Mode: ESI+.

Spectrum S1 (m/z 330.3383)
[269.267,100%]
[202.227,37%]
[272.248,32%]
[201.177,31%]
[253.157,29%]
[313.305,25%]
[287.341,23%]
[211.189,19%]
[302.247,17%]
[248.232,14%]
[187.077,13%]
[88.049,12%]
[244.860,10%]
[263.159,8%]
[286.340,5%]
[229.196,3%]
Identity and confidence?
Best ion formula, uncertain: C20H44NO2+. Much of the strong signal is not assigned to this ion. Eluted at 33.2 min.

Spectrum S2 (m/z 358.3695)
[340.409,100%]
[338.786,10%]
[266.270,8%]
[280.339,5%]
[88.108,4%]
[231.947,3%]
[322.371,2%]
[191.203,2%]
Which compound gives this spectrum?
Best ion formula, uncertain: C22H48NO2+. Eluted at 33.2 min.

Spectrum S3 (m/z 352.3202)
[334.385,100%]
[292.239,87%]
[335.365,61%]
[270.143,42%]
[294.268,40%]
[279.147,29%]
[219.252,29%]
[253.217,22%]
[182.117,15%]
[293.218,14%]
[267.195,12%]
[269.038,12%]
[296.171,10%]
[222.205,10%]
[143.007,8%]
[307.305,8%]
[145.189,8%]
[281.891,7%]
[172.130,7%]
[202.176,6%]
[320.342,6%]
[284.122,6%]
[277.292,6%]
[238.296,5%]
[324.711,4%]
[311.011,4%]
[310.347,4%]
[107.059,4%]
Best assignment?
Best ion formula, uncertain: C20H43NNaO2+. Another ion of the same compound would help confirm this. Much of the strong signal is not assigned to this ion. Eluted at 33.2 min.

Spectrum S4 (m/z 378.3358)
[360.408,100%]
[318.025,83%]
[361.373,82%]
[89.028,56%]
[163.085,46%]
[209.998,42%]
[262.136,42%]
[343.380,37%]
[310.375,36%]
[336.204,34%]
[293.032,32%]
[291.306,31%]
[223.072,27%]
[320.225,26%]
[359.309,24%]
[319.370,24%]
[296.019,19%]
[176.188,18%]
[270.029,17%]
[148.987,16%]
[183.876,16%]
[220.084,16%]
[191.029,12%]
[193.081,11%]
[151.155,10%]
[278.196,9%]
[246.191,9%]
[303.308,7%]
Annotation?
Composition C22H45NNaO2+; not identified further. Another ion of the same compound would help confirm this. Much of the strong signal is not assigned to this ion. Eluted at 33.3 min.

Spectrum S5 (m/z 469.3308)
[329.249,100%] "C22H33O2+"
[387.262,22%]
[411.290,15%]
[327.327,5%] "C21H43O2+"
[171.077,4%]
[401.305,2%]
Which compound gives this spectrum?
Best ion formula, uncertain: C28H46NaO4+. This scan alone may not settle the call. (p = 0.69). Eluted at 33.3 min.

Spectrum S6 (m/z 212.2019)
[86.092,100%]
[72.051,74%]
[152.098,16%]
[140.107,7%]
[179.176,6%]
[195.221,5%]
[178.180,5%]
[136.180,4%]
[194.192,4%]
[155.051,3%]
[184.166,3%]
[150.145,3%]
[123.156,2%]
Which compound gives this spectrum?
Best ion formula, uncertain: C13H26NO+. This scan alone may not settle the call. Much of the strong signal is not assigned to this ion. Eluted at 33.3 min.

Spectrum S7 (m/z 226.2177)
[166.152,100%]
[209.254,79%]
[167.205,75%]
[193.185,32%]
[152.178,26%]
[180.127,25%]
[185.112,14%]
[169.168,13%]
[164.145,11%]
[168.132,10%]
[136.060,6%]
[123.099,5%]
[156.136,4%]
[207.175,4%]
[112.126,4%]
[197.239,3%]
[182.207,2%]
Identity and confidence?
Best ion formula, uncertain: C14H28NO+. This scan alone may not settle the call. Much of the strong signal is not assigned to this ion. Eluted at 33.3 min.

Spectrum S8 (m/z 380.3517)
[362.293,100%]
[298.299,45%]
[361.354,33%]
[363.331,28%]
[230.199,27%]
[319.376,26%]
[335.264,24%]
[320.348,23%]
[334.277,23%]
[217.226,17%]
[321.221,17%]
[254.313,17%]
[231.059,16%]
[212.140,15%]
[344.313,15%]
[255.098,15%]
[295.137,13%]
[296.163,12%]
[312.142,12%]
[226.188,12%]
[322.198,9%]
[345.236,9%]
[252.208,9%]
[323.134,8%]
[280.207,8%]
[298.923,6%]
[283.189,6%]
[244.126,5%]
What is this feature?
Best ion formula, uncertain: C22H47NNaO2+. Another ion of the same compound would help confirm this. Much of the strong signal is not assigned to this ion. Eluted at 33.3 min.

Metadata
Organism or sample type: Homo sapiens
Acquired on: LTQ Orbitrap Velos
Study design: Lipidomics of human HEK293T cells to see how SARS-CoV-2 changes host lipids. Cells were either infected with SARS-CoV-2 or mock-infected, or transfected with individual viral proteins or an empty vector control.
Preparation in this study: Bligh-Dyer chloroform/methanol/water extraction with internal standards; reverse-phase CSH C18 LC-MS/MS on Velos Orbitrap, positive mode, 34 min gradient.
Sample metadata: material: cells; time: 48 h; strain: HEK293T; treatment: viral protein orf7b plasmid
Data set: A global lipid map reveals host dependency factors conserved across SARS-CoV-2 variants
